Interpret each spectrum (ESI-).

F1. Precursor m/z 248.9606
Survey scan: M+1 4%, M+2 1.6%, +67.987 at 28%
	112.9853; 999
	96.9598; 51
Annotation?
Reads as inorganic or metal-containing ion. Estimated probability 0.65. tR 0.6 min. CE 35.

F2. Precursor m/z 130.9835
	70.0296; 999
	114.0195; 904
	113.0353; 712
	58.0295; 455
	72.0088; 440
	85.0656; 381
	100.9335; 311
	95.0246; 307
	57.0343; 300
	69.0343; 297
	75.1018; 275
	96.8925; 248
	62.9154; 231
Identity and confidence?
No annotation. The spectrum may be mixed. tR 0.6 min. CE 35.

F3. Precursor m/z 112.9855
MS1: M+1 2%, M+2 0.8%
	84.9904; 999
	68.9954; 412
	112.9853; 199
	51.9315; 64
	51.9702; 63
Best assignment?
Tentative composition C2F3O2-. Estimated probability 0.54. tR 0.6 min. CE 35.
Candidates for C2HF3O2 [M-H]-, with the chance of each: Trifluoroacetic acid, O=C(O)C(F)(F)F: 34%; something else: 66%
Peak formulas, by exact mass: m/z 68.9954 CF3-; m/z 84.9904 CF3O-; m/z 112.9853 precursor

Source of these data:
Species: Homo sapiens
Mass spectrometer: Thermo Fusion Tribrid Orbitrap
This injection: treatment: none (non-IBD control); clinical group: non-IBD control; material: colon biopsy; chromatography: Reversed phase; ACQUITY UPLC CSH C18 (100 x 1 mm, 1.7 um); sample source: Biopsy; factor: Control
Study: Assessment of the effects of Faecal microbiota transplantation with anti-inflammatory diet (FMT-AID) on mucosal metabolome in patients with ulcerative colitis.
